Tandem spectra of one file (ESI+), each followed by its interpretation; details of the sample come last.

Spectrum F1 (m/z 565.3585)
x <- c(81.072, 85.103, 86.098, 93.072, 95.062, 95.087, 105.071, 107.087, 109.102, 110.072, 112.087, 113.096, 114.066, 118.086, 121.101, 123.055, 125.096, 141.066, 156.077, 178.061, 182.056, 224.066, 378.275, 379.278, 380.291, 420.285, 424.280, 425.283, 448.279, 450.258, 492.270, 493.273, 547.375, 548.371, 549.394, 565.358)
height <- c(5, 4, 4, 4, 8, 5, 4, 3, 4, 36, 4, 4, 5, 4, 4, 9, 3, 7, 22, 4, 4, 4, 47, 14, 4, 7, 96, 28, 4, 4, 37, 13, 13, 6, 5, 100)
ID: By mass alone: 156.077 C6H10N3O2+, 141.066 C6H9N2O2+, 123.055 C6H7N2O+, 110.072 C5H8N3+. Often a marker: 110.072 (histidine immonium); isomers are possible. RT 3.9 min.

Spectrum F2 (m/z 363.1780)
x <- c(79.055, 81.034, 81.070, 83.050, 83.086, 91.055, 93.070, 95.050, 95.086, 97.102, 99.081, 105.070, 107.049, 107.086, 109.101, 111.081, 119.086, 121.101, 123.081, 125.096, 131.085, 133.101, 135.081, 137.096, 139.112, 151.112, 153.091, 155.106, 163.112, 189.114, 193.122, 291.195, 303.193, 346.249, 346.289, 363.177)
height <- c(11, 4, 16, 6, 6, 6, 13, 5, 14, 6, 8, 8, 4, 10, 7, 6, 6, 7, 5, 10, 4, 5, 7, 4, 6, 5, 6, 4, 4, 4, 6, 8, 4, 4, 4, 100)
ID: Best ion formula, uncertain: C18H28NaO6+. Confidence 0.59. RT 3.9 min.
Assigned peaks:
m/z 363.177 C18H28NaO6+ (precursor)
m/z 193.122 C12H17O2+
m/z 163.112 C11H15O+
m/z 155.106 C9H15O2+
m/z 153.091 C9H13O2+
m/z 151.112 C10H15O+
m/z 139.112 C9H15O+
m/z 137.096 C9H13O+
m/z 135.081 C9H11O+
m/z 131.085 C10H11+
m/z 123.081 C8H11O+
m/z 119.086 C9H11+
m/z 111.081 C7H11O+
m/z 109.101 C8H13+
m/z 107.086 C8H11+
m/z 107.049 C7H7O+
m/z 105.070 C8H9+
m/z 99.081 C6H11O+
m/z 97.102 C7H13+
m/z 95.086 C7H11+
m/z 95.050 C6H7O+
m/z 93.070 C7H9+
m/z 91.055 C7H7+
m/z 83.086 C6H11+
m/z 83.050 C5H7O+
m/z 81.070 C6H9+
m/z 81.034 C5H5O+
m/z 79.055 C6H7+

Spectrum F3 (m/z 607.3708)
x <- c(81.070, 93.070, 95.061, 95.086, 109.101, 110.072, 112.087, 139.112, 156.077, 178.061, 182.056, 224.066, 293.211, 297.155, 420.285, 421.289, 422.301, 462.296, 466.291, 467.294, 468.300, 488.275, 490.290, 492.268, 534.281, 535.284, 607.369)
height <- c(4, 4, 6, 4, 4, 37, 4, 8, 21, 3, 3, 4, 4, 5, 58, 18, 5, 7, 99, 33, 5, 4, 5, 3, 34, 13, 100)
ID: By mass alone: 156.077 C6H10N3O2+, 110.072 C5H8N3+, 95.061 C5H7N2+. Often a marker: 110.072 (histidine immonium); isomers are possible. RT 4.0 min.

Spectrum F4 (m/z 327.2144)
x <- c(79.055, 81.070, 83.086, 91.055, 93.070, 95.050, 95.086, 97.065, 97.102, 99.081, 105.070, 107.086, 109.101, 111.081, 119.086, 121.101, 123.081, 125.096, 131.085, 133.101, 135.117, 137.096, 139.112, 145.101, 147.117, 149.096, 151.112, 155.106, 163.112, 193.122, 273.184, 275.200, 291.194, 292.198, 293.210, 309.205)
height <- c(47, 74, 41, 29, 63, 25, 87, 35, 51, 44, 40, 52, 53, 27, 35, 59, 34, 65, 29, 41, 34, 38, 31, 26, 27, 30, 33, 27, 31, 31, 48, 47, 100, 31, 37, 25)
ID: The ion is C18H31O5+. Confidence 1.00. RT 4.0 min.
Assigned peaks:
m/z 193.122 C12H17O2+
m/z 163.112 C11H15O+
m/z 155.106 C9H15O2+
m/z 151.112 C10H15O+
m/z 149.096 C10H13O+
m/z 147.117 C11H15+
m/z 145.101 C11H13+
m/z 139.112 C9H15O+
m/z 137.096 C9H13O+
m/z 135.117 C10H15+
m/z 131.085 C10H11+
m/z 123.081 C8H11O+
m/z 119.086 C9H11+
m/z 111.081 C7H11O+
m/z 109.101 C8H13+
m/z 107.086 C8H11+
m/z 105.070 C8H9+
m/z 99.081 C6H11O+
m/z 97.102 C7H13+
m/z 97.065 C6H9O+
m/z 95.086 C7H11+
m/z 95.050 C6H7O+
m/z 93.070 C7H9+
m/z 91.055 C7H7+
m/z 83.086 C6H11+
m/z 81.070 C6H9+
m/z 79.055 C6H7+

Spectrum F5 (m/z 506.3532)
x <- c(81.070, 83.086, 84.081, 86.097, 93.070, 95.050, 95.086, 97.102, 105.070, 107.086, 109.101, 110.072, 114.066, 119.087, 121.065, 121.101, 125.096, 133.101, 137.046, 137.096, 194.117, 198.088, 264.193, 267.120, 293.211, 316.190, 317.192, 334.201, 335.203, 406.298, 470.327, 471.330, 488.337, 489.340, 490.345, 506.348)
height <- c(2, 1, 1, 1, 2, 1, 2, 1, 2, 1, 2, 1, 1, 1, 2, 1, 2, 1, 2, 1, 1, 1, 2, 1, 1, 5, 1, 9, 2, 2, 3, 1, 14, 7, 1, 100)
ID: By mass alone: 137.096 C9H13O+, 137.046 C5H5N4O+, 121.065 C8H9O+, 114.066 C4H8N3O+, 110.072 C5H8N3+, 109.101 C8H13+, 107.086 C8H11+, 105.070 C8H9+, 97.102 C7H13+, 95.086 C7H11+, 95.050 C6H7O+, 93.070 C7H9+, 86.097 C5H12N+, 84.081 C5H10N+, 83.086 C6H11+, 81.070 C6H9+. RT 3.9 min.

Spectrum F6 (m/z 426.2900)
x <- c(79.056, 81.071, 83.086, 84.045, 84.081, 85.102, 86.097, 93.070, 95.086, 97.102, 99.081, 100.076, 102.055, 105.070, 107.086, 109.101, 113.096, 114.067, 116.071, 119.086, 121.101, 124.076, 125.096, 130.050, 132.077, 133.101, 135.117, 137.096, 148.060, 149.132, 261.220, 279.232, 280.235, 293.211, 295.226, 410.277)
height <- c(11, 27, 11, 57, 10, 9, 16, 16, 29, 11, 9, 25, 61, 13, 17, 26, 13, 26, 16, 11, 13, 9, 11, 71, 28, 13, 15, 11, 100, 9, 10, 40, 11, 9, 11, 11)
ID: By mass alone: 149.132 C11H17+, 137.096 C9H13O+, 135.117 C10H15+, 130.050 C5H8NO3+, 124.076 C7H10NO+, 119.086 C9H11+, 116.071 C5H10NO2+, 113.096 C7H13O+, 109.101 C8H13+, 107.086 C8H11+, 105.070 C8H9+, 102.055 C4H8NO2+, 100.076 C5H10NO+, 99.081 C6H11O+, 97.102 C7H13+, 95.086 C7H11+, 93.070 C7H9+, 86.097 C5H12N+, 85.102 C6H13+, 84.081 C5H10N+, 84.045 C4H6NO+, 83.086 C6H11+. Often a marker: 86.097 (leucine or isoleucine immonium), 84.045 (glutamate or glutamine fragment); isomers are possible. RT 4.0 min.

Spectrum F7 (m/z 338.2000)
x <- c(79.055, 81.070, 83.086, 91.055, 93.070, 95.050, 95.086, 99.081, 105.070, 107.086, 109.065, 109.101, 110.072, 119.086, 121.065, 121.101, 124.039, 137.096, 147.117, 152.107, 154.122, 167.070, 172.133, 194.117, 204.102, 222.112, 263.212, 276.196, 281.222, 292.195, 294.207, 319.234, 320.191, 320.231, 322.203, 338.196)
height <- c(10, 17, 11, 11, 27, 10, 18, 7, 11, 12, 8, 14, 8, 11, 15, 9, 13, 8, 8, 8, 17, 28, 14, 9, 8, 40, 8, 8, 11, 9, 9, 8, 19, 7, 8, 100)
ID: Neutral losses: H2O to 320.191, CH2O2 to 292.195. By mass alone: 147.117 C11H15+, 137.096 C9H13O+, 124.039 C6H6NO2+, 121.065 C8H9O+, 119.086 C9H11+, 110.072 C5H8N3+, 109.101 C8H13+, 109.065 C7H9O+, 107.086 C8H11+, 105.070 C8H9+, 99.081 C6H11O+, 95.086 C7H11+, 95.050 C6H7O+, 93.070 C7H9+, 91.055 C7H7+, 83.086 C6H11+, 81.070 C6H9+, 79.055 C6H7+. Often a marker: 110.072 (histidine immonium), 91.055 (benzyl or tropylium); isomers are possible. RT 4.0 min.

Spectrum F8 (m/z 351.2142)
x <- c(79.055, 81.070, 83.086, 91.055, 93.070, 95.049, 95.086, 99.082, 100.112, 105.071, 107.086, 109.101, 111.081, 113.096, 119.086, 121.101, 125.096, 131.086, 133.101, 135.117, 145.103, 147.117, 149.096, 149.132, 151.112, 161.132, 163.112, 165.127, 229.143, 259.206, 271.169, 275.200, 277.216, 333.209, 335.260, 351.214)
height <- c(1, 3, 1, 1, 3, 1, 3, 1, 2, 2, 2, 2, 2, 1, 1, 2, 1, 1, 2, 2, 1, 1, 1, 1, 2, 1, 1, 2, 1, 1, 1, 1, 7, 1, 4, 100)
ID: Best ion formula, uncertain: C18H32NaO5+. This spectrum alone may not be enough to confirm it. Confidence 0.60. RT 3.9 min.
Assigned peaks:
m/z 351.214 C18H32NaO5+ (precursor)
m/z 277.216 C18H29O2+ loss of H3NaO3
m/z 275.200 C18H27O2+ loss of H5NaO3
m/z 259.206 C18H27O+ loss of H5NaO4
m/z 229.143 C12H21O4+
m/z 165.127 C11H17O+
m/z 163.112 C11H15O+
m/z 161.132 C12H17+
m/z 151.112 C10H15O+
m/z 149.132 C11H17+
m/z 149.096 C10H13O+
m/z 147.117 C11H15+
m/z 135.117 C10H15+
m/z 131.086 C10H11+
m/z 119.086 C9H11+
m/z 113.096 C7H13O+
m/z 111.081 C7H11O+
m/z 109.101 C8H13+
m/z 107.086 C8H11+
m/z 95.086 C7H11+
m/z 95.049 C6H7O+
m/z 93.070 C7H9+
m/z 91.055 C7H7+
m/z 83.086 C6H11+
m/z 81.070 C6H9+
m/z 79.055 C6H7+

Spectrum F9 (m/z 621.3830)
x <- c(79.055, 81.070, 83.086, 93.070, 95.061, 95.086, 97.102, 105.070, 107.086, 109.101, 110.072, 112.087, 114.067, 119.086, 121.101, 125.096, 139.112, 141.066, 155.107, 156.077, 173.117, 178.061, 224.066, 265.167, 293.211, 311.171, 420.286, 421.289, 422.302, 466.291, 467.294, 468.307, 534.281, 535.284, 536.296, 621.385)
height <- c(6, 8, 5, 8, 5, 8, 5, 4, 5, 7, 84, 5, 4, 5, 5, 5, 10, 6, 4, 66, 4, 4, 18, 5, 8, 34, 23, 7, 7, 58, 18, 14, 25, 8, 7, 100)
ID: By mass alone: 156.077 C6H10N3O2+, 141.066 C6H9N2O2+, 119.086 C9H11+, 114.067 C4H8N3O+, 112.087 C5H10N3+, 110.072 C5H8N3+, 109.101 C8H13+, 107.086 C8H11+, 97.102 C7H13+, 95.086 C7H11+, 95.061 C5H7N2+, 93.070 C7H9+, 83.086 C6H11+, 81.070 C6H9+, 79.055 C6H7+. Often a marker: 110.072 (histidine immonium); isomers are possible. RT 4.0 min.

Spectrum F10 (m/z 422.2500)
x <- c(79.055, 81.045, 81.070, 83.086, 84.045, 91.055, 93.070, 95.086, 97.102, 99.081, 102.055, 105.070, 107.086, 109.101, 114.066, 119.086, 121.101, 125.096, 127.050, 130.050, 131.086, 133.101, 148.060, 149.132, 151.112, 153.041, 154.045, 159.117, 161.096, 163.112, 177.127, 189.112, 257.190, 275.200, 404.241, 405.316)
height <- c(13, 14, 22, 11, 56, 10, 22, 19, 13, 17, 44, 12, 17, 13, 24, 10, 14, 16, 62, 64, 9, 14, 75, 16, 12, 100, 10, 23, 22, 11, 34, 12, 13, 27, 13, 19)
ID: Neutral losses: H2O to 404.241. By mass alone: 159.117 C12H15+, 149.132 C11H17+, 131.086 C10H11+, 130.050 C5H8NO3+, 127.050 C5H7N2O2+, 119.086 C9H11+, 114.066 C4H8N3O+, 109.101 C8H13+, 107.086 C8H11+, 105.070 C8H9+, 102.055 C4H8NO2+, 99.081 C6H11O+, 97.102 C7H13+, 95.086 C7H11+, 93.070 C7H9+, 91.055 C7H7+, 84.045 C4H6NO+, 83.086 C6H11+, 81.070 C6H9+, 81.045 C4H5N2+, 79.055 C6H7+. Often a marker: 84.045 (glutamate or glutamine fragment); isomers are possible. RT 4.0 min.

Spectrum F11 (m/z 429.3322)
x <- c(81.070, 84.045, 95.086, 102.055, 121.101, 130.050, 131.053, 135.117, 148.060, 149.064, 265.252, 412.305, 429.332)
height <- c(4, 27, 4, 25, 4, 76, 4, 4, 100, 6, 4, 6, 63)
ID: Tentatively the lipid FA 18:1 amide of glutamic acid (C23H41NO5, [M+NH4]+). Confidence 0.62. RT 4.0 min.
Assigned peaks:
m/z 429.332 C23H45N2O5+ (precursor)
m/z 412.305 C23H42NO5+ loss of NH3
m/z 148.060 C5H10NO4+
m/z 130.050 C5H8NO3+
m/z 102.055 C4H8NO2+
m/z 95.086 C7H11+
m/z 84.045 C4H6NO+

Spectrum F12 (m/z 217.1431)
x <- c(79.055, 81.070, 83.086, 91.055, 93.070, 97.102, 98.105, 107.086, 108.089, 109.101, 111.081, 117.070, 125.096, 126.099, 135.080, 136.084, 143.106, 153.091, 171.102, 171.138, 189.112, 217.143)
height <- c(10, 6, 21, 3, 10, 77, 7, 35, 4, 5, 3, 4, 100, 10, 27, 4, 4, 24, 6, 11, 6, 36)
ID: Tentatively azelaic acid monoethyl ester, CCOC(=O)CCCCCCCC(=O)O (C11H20O4, [M+H]+). Confidence 0.55. RT 4.0 min.
Structure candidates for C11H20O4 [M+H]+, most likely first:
azelaic acid monoethyl ester, CCOC(=O)CCCCCCCC(=O)O (0.55)
Undecanedioic acid, O=C(O)CCCCCCCCCC(=O)O (0.03)
not listed (0.42)
Assigned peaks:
m/z 217.143 C11H21O4+ (precursor)
m/z 189.112 C9H17O4+ loss of C2H4
m/z 171.138 C10H19O2+ loss of CH2O2
m/z 171.102 C9H15O3+ loss of C2H6O
m/z 153.091 C9H13O2+ loss of C2H8O2
m/z 143.106 C8H15O2+ loss of C3H6O2
m/z 135.080 C9H11O+ loss of C2H10O3
m/z 117.070 C9H9+
m/z 109.101 C8H13+
m/z 107.086 C8H11+
m/z 97.102 C7H13+
m/z 93.070 C7H9+
m/z 83.086 C6H11+
m/z 81.070 C6H9+
m/z 79.055 C6H7+

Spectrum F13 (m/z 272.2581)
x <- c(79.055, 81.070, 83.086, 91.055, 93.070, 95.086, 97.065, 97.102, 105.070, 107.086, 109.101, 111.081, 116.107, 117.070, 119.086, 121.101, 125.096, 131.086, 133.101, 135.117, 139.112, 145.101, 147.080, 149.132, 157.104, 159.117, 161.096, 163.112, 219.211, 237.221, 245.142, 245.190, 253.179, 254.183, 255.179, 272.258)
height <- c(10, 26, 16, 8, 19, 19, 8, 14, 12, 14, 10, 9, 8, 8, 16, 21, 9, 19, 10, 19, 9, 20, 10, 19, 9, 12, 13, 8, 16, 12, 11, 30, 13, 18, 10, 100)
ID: The ion is C16H34NO2+. Confidence 0.90. RT 4.0 min.
Assigned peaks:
m/z 272.258 C16H34NO2+ (precursor)
m/z 237.221 C16H29O+ loss of H2O + NH3
m/z 219.211 C16H27+ loss of 2 H2O + NH3
m/z 149.132 C11H17+
m/z 139.112 C9H15O+
m/z 135.117 C10H15+
m/z 119.086 C9H11+
m/z 111.081 C7H11O+
m/z 109.101 C8H13+
m/z 107.086 C8H11+
m/z 105.070 C8H9+
m/z 97.102 C7H13+
m/z 97.065 C6H9O+
m/z 95.086 C7H11+
m/z 93.070 C7H9+
m/z 91.055 C7H7+
m/z 83.086 C6H11+
m/z 81.070 C6H9+
m/z 79.055 C6H7+

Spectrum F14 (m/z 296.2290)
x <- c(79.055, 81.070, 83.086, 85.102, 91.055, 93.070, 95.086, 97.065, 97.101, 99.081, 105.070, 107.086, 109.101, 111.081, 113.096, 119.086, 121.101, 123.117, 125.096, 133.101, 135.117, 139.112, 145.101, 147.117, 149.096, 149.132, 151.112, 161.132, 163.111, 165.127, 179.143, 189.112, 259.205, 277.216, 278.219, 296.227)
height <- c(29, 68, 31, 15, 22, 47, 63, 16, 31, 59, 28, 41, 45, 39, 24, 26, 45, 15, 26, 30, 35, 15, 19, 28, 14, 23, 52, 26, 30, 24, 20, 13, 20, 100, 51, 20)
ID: Neutral losses: H2O to 278.219. By mass alone: 113.096 C7H13O+, 95.086 C7H11+, 93.070 C7H9+, 91.055 C7H7+, 85.102 C6H13+, 83.086 C6H11+, 81.070 C6H9+, 79.055 C6H7+. Often a marker: 91.055 (benzyl or tropylium); isomers are possible. RT 4.0 min.

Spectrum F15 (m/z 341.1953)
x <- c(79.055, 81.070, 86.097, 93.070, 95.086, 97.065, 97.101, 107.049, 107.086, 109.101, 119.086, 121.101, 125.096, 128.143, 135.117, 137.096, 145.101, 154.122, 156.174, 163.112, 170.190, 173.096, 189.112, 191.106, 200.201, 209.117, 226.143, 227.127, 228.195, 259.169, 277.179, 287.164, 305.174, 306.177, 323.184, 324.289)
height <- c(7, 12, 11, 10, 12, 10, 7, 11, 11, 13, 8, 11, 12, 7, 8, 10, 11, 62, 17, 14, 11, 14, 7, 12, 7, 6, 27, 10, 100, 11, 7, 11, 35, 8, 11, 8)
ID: Neutral losses: 2 H2O to 305.174, 3 H2O to 287.164. By mass alone: 170.190 C11H24N+, 156.174 C10H22N+, 145.101 C11H13+, 135.117 C10H15+, 128.143 C8H18N+, 119.086 C9H11+, 109.101 C8H13+, 107.086 C8H11+, 107.049 C7H7O+, 97.101 C7H13+, 97.065 C6H9O+, 95.086 C7H11+, 93.070 C7H9+, 86.097 C5H12N+, 81.070 C6H9+, 79.055 C6H7+. RT 3.9 min.

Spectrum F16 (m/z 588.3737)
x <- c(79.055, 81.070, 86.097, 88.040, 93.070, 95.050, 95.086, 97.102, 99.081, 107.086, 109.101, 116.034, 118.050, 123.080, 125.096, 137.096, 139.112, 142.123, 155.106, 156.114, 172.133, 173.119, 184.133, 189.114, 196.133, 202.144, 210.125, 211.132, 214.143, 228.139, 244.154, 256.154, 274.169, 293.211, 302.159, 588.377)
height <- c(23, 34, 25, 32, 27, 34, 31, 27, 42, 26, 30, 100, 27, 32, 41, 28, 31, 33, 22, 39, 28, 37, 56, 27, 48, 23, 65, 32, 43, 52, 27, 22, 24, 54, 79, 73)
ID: Ranked ion formulas (unconfirmed): C30H54NO10+ 0.78. If C30H54NO10+: assigned ions: 302.159 C14H24NO6+, 293.211 C18H29O3+, 244.154 C12H22NO4+, 228.139 C15H18NO+, 214.143 C11H20NO3+, 202.144 C10H20NO3+, 196.133 C11H18NO2+, 184.133 C10H18NO2+, 172.133 C9H18NO2+, 155.106 C9H15O2+, 142.123 C8H16NO+, 139.112 C9H15O+, 137.096 C9H13O+, 123.080 C8H11O+, 118.050 C4H8NO3+, 116.034 C4H6NO3+, 109.101 C8H13+, 107.086 C8H11+, 99.081 C6H11O+, 97.102 C7H13+, 95.086 C7H11+, 95.050 C6H7O+, 93.070 C7H9+, 88.040 C3H6NO2+, 86.097 C5H12N+, 81.070 C6H9+, 79.055 C6H7+. RT 3.9 min.

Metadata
Organism listed for the study: Homo sapiens
MS platform: Q Exactive
Preparation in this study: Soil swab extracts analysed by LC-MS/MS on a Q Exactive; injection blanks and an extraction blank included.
Material: soil beneath corpse left hip
Time: 14 days since placement
Health: post rupture
Treatment: corpse decomposition
Setting: pine forest
Study: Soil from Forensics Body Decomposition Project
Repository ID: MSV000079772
